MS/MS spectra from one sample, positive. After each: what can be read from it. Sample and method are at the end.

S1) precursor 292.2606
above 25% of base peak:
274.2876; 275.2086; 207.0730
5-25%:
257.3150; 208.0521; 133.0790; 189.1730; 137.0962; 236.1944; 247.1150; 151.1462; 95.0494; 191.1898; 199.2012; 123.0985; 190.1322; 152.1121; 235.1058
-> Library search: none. No confident formula. Elutes at 28.1 min.

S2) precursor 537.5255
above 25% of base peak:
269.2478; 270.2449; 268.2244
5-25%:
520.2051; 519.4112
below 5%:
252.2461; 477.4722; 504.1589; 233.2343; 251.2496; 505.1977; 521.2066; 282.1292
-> Best ion formula, uncertain: C34H67N2O2+. The selected precursor is its M+2 isotope peak. Elutes at 22.5 min.

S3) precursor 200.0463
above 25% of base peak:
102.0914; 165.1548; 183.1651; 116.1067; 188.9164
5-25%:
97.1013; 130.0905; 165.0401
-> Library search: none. No confident formula. Elutes at 24.9 min.

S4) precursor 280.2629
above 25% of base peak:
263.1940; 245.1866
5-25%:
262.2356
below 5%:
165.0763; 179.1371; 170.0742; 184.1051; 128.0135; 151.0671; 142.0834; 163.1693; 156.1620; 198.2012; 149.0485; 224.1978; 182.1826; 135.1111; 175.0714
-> Ion formula C18H34NO+; adduct and structure open. A better scan would help confirm this. Some main peaks are unassigned, so the spectrum may be mixed. Elutes at 28.2 min.

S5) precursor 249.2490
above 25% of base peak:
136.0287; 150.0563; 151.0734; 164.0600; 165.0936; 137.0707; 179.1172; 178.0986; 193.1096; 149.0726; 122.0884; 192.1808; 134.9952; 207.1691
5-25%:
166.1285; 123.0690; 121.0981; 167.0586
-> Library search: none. No confident formula. Elutes at 24.6 min.

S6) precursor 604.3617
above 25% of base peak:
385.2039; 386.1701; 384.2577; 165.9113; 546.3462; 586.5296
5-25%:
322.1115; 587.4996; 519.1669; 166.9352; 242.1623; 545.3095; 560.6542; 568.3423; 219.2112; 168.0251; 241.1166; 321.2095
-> Best ion formula, uncertain: C34H49N3NaO5+. The selected precursor is its M+2 isotope peak. Elutes at 25.9 min.

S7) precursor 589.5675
above 25% of base peak:
308.2590 [C19H34NO2+]
5-25%:
282.2095; 449.2371; 291.2506; 571.4996
below 5%:
273.1972; 572.4628; 455.0391; 265.2612; 531.5245; 501.7300; 309.1838
-> [M+H]+ of C38H72N2O2; probably Ethylene dioleamide, CCCCCCCCC=CCCCCCCCC(=O)NCCNC(=O)CCCCCCCC=CCCCCCCCC or a near isomer. A better scan would help confirm this. Elutes at 25.8 min.
Possible structures for C38H72N2O2 [M+H]+ (probability): Ethylene dioleamide, CCCCCCCCC=CCCCCCCCC(=O)NCCNC(=O)CCCCCCCC=CCCCCCCCC (0.32) | other (0.68)

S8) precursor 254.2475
above 25% of base peak:
254.2478 [precursor]
5-25%:
219.2109 [C16H27+ loss of H2O + NH3]; 237.2215 [C16H29O+ loss of NH3]; 114.0913 [C6H12NO+ loss of C10H20]; 135.1169 [C10H15+ loss of C6H17NO]; 149.1325
below 5%:
97.1010 [C7H13+ loss of C9H19NO]; 128.1070 [C7H14NO+ loss of C9H18]; 163.1482; 142.1227 [C8H16NO+ loss of C8H16]; 109.1011 [C8H13+ loss of C8H19NO]; 123.1169 [C9H15+ loss of C7H17NO]; 121.1011 [C9H13+ loss of C7H19NO]; 111.1167 [C8H15+ loss of C8H17NO]; 156.1384 [C9H18NO+ loss of C7H14]; 95.0853 [C7H11+ loss of C9H21NO]; 184.1696 [C11H22NO+ loss of C5H10]; 137.1325 [C10H17+ loss of C6H15NO]
-> Tentatively the lipid FA 16:1 amide (C16H31NO, [M+H]+). Elutes at 31.1 min.

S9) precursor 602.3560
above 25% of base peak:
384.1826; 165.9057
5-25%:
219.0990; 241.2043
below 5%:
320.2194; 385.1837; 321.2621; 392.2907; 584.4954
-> Ion formula C34H49N3NaO5+; adduct and structure open. A better scan would help confirm this. Elutes at 25.6 min.

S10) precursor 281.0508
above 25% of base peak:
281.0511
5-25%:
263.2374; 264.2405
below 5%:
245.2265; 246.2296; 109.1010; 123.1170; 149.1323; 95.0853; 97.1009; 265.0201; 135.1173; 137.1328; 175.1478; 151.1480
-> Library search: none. No confident formula. Elutes at 20.9 min.

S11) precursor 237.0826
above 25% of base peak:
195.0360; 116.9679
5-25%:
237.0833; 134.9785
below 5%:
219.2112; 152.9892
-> Reads as calcium adduct ion (CaC8H21O3S+). Elutes at 30.5 min.

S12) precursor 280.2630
above 25% of base peak:
280.2635 [precursor]; 263.2371 [C18H31O+ loss of NH3]; 245.2265 [C18H29+ loss of H2O + NH3]
5-25%:
109.1011 [C8H13+ loss of C10H21NO]; 95.0852 [C7H11+ loss of C11H23NO]; 123.1168 [C9H15+ loss of C9H19NO]; 149.1325 [C11H17+ loss of C7H17NO]; 128.1070 [C7H14NO+ loss of C11H20]; 163.1481 [C12H19+ loss of C6H15NO]; 165.1638 [C12H21+ loss of C6H13NO]; 135.1169 [C10H15+ loss of C8H19NO]; 114.0912 [C6H12NO+ loss of C12H22]; 142.1227 [C8H16NO+ loss of C10H18]; 179.1795 [C13H23+ loss of C5H11NO]; 151.1481 [C11H19+ loss of C7H15NO]; 156.1382 [C9H18NO+ loss of C9H16]; 137.1326 [C10H17+ loss of C8H17NO]; 184.1697 [C11H22NO+ loss of C7H12]
-> Probably FA 18:2 amide, C18H33NO, as [M+H]+. Elutes at 21.0 min.

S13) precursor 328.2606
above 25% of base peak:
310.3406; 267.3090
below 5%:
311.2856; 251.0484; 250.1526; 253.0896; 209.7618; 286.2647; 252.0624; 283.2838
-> Ion formula C20H35NNaO+; adduct and structure open. Another ion of the same compound would help confirm this. Elutes at 24.1 min.

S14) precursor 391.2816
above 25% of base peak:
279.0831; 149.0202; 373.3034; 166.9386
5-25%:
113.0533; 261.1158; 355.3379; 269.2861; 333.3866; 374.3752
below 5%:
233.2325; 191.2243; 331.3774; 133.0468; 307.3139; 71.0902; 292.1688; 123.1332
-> Best ion formula, uncertain: C22H40NaO4+. Some main peaks are unassigned, so the spectrum may be mixed. Elutes at 21.7 min.

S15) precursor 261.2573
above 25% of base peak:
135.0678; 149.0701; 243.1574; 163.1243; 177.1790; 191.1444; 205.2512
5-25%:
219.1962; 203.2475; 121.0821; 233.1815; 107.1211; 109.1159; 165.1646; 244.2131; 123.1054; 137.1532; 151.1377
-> Ion formula C19H33+; adduct and structure open. A better scan would help confirm this. Some main peaks are unassigned, so the spectrum may be mixed. Elutes at 28.3 min.

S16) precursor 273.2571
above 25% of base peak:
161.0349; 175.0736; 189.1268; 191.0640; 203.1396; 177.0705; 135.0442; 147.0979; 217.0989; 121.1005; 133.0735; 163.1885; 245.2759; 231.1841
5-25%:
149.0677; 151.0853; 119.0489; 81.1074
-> Ion formula C20H33+; adduct and structure open. A better scan would help confirm this. Some main peaks are unassigned, so the spectrum may be mixed. Elutes at 26.1 min.

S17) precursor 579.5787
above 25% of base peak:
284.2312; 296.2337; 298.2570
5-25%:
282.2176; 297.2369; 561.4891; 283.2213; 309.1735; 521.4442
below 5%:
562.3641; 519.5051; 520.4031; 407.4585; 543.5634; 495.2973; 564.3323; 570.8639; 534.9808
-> Best ion formula, uncertain: C37H75N2O2+. A better scan would help confirm this. Some main peaks are unassigned, so the spectrum may be mixed. Elutes at 27.8 min.

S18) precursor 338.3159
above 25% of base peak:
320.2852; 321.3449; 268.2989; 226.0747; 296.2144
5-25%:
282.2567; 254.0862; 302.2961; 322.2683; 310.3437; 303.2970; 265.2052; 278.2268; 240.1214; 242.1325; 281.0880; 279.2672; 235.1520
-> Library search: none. No confident formula. Mass differences fit 2 H2O to 302.2961. Elutes at 21.2 min.

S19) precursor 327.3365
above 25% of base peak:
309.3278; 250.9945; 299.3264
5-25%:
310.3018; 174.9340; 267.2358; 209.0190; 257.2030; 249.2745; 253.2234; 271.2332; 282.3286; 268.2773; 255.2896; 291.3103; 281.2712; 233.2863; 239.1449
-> Best ion formula, uncertain: C20H43N2O+. Elutes at 24.3 min.

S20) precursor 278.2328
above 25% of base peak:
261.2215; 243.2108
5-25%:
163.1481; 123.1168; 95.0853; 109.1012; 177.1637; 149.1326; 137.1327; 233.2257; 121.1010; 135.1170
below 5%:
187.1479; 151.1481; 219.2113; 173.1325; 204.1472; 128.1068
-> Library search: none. No confident formula. Elutes at 21.4 min.

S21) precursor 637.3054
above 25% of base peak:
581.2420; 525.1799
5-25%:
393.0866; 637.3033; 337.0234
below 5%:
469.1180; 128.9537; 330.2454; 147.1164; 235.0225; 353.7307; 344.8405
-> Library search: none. Candidate ion formulas, none certain: C29H49O15+ 0.85. The first would be C29H48O15 as [M+H]+. If C29H49O15+: peaks explained: 581.2420 C25H41O15+, 525.1799 C21H33O15+, 393.0866 C11H21O15+, 337.0234 C7H13O15+. Mass differences fit C4H8 to 581.2420. Elutes at 31.6 min.

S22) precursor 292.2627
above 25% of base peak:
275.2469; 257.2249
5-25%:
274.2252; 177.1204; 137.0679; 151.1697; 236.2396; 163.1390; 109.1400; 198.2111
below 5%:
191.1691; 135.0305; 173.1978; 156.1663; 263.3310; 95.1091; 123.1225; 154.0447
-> Best ion formula, uncertain: C19H34NO+. Some main peaks are unassigned, so the spectrum may be mixed. Elutes at 21.1 min.

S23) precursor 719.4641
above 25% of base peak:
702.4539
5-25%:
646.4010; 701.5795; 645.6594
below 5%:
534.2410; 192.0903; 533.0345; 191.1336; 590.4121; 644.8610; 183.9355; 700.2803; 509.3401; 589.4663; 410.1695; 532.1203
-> Best ion formula, uncertain: C42H61N4O6+. The selected precursor is its M+2 isotope peak. Elutes at 30.4 min.

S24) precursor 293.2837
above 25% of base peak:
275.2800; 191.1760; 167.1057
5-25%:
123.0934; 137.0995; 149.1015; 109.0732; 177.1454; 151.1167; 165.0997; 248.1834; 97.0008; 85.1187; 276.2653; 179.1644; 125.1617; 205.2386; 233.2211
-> Ion formula C20H37O+; adduct and structure open. A better scan would help confirm this. Some main peaks are unassigned, so the spectrum may be mixed. Elutes at 27.8 min.

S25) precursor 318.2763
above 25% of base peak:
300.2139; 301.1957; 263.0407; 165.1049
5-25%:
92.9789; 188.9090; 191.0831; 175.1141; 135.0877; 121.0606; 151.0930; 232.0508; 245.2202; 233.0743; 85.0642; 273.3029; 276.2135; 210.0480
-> Ion formula C19H37NNaO+; adduct and structure open. Another ion of the same compound would help confirm this. Elutes at 28.7 min.

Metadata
Species: Homo sapiens
Mass spectrometer: LTQ Orbitrap Velos
Preparation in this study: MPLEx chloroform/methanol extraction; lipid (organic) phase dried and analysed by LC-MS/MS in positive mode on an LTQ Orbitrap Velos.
Run details: treatment: MERS-CoV expressing RFP infection; time: 18 hours; method: lipidomics, positive mode; material: Calu-3 2B4 cells
Study: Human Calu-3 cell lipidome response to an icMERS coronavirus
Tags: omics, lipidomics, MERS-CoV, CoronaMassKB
